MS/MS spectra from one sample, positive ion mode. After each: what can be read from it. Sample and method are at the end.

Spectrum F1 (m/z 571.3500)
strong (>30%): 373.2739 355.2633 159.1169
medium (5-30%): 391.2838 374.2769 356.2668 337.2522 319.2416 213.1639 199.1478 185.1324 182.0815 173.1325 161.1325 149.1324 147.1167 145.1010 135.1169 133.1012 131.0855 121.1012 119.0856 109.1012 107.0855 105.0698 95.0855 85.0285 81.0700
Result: C30H51O10+; most likely C30H50O10 as [M+H]+. No structure assigned. Class: Steroids and steroid derivatives. RT = 226 s.
Ranked candidates for C30H50O10 [M+H]+: CC(CCC(=O)O)C1CCC2C3C(O)C(O)C4CC(OC5OC(CO)C(O)C(O)C5O)CCC4(C)C3CCC12C, p=0.10; CC(CCC(=O)O)C1CCC2C3C(O)C(OC4OC(CO)C(O)C(O)C4O)C4CC(O)CCC4(C)C3CCC12C (in silico), p=0.06; other, p=0.84
Peak assignments: m/z 391.2838 C24H39O4+; m/z 373.2739 C24H37O3+; m/z 213.1639 C16H21+; m/z 199.1478 C15H19+; m/z 185.1324 C14H17+; m/z 173.1325 C13H17+; m/z 161.1325 C12H17+; m/z 159.1169 C12H15+; m/z 149.1324 C11H17+; m/z 147.1167 C11H15+; m/z 145.1010 C11H13+; m/z 135.1169 C10H15+; m/z 133.1012 C10H13+; m/z 131.0855 C10H11+; m/z 119.0856 C9H11+; m/z 109.1012 C8H13+; m/z 107.0855 C8H11+; m/z 105.0698 C8H9+; m/z 95.0855 C7H11+; m/z 85.0285 C4H5O2+; m/z 81.0700 C6H9+

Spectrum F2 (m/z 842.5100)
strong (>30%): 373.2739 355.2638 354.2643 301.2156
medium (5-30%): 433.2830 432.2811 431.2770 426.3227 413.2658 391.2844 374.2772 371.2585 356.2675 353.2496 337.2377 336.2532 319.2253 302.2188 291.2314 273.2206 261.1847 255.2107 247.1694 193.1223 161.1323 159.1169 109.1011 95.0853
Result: Small ions: 161.1323 C12H17+, 159.1169 C12H15+, 109.1011 C8H13+, 95.0853 C7H11+. No confident formula. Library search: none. RT = 227 s

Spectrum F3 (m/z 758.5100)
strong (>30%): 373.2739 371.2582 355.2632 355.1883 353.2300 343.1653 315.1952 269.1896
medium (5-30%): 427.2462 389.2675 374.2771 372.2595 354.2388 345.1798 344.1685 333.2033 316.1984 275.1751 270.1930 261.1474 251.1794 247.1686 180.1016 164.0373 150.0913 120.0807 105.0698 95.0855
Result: Small ions: 120.0807 C8H10N+, 105.0698 C8H9+, 95.0855 C7H11+. Possible markers: 120.0807 (phenylalanine immonium). No confident formula. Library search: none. RT = 228 s

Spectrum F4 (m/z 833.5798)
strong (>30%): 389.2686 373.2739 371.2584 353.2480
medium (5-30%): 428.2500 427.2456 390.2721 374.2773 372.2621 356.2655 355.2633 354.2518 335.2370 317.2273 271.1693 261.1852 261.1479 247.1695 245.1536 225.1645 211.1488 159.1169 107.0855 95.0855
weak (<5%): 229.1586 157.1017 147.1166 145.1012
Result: Small ions: 159.1169 C12H15+, 107.0855 C8H11+, 95.0855 C7H11+. No confident formula. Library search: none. RT = 228 s

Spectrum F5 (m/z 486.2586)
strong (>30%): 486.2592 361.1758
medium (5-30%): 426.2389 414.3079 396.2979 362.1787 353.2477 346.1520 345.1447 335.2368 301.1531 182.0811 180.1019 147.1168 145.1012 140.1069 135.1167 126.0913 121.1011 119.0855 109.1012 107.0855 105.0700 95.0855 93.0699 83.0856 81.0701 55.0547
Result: Tentative composition C26H36N3O6+. RT = 230 s.
Peak assignments: m/z 486.2592 C26H36N3O6+ (precursor); m/z 426.2389 C24H32N3O4+; m/z 361.1758 C19H25N2O5+; m/z 353.2477 C24H33O2+; m/z 346.1520 C18H22N2O5+•; m/z 345.1447 C18H21N2O5+; m/z 335.2368 C24H31O+; m/z 301.1531 C17H21N2O3+; m/z 182.0811 C9H12NO3+; m/z 180.1019 C10H14NO2+; m/z 147.1168 C11H15+; m/z 145.1012 C11H13+; m/z 140.1069 C8H14NO+; m/z 135.1167 C10H15+; m/z 126.0913 C7H12NO+; m/z 119.0855 C9H11+; m/z 109.1012 C8H13+; m/z 107.0855 C8H11+; m/z 105.0700 C8H9+; m/z 95.0855 C7H11+; m/z 93.0699 C7H9+; m/z 83.0856 C6H11+; m/z 81.0701 C6H9+; m/z 55.0547 C4H7+

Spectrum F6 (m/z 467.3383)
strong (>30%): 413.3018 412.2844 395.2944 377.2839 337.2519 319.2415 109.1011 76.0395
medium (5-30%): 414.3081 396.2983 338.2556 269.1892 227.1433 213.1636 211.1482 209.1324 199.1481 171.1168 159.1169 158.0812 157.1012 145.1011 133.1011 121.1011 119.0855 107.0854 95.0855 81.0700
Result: C27H47O6+; most likely C27H46O6 as [M+H]+. No structure assigned. Class: Steroids and steroid derivatives. A better scan would help confirm this. RT = 231 s.
Peak assignments: m/z 412.2844 C23H40O6+•; m/z 395.2944 C27H39O2+; m/z 377.2839 C27H37O+; m/z 337.2519 C24H33O+; m/z 319.2415 C24H31+; m/z 227.1433 C16H19O+; m/z 213.1636 C16H21+; m/z 211.1482 C16H19+; m/z 209.1324 C16H17+; m/z 199.1481 C15H19+; m/z 171.1168 C13H15+; m/z 159.1169 C12H15+; m/z 157.1012 C12H13+; m/z 145.1011 C11H13+; m/z 133.1011 C10H13+; m/z 119.0855 C9H11+; m/z 109.1011 C8H13+; m/z 107.0854 C8H11+; m/z 95.0855 C7H11+; m/z 81.0700 C6H9+

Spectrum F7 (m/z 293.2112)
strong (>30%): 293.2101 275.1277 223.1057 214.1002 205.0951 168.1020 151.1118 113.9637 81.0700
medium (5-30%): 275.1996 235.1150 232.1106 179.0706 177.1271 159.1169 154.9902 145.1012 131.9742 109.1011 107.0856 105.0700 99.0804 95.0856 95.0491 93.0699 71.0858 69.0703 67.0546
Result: Tentative composition C18H29O3+. RT = 231 s.
Peak assignments: m/z 293.2101 C18H29O3+ (precursor); m/z 275.1996 C18H27O2+; m/z 179.0706 C10H11O3+; m/z 177.1271 C12H17O+; m/z 159.1169 C12H15+; m/z 151.1118 C10H15O+; m/z 145.1012 C11H13+; m/z 109.1011 C8H13+; m/z 107.0856 C8H11+; m/z 105.0700 C8H9+; m/z 99.0804 C6H11O+; m/z 95.0856 C7H11+; m/z 95.0491 C6H7O+; m/z 93.0699 C7H9+; m/z 81.0700 C6H9+; m/z 71.0858 C5H11+; m/z 69.0703 C5H9+; m/z 67.0546 C5H7+

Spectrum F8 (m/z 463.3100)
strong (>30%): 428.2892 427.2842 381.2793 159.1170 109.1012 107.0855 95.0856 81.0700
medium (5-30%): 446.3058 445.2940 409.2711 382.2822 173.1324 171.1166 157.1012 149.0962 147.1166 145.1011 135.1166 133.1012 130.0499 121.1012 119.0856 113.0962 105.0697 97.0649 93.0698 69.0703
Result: Small ions: 173.1324 C13H17+, 171.1166 C13H15+, 159.1170 C12H15+, 157.1012 C12H13+, 147.1166 C11H15+, 145.1011 C11H13+, 135.1166 C10H15+, 133.1012 C10H13+, 130.0499 C5H8NO3+, 119.0856 C9H11+, 109.1012 C8H13+, 107.0855 C8H11+, 105.0697 C8H9+, 95.0856 C7H11+, 93.0698 C7H9+, 81.0700 C6H9+, 69.0703 C5H9+. No confident formula. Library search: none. RT = 232 s

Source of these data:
Organism: Rattus norvegicus
Instrument: Q Exactive
Preparation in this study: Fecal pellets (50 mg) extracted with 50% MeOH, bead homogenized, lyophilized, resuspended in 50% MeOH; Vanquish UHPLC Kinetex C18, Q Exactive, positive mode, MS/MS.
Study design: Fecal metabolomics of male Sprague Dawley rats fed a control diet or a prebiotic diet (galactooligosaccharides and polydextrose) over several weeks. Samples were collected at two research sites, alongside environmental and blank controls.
Sample: material: feces
Study: ONR RatStudy
Repository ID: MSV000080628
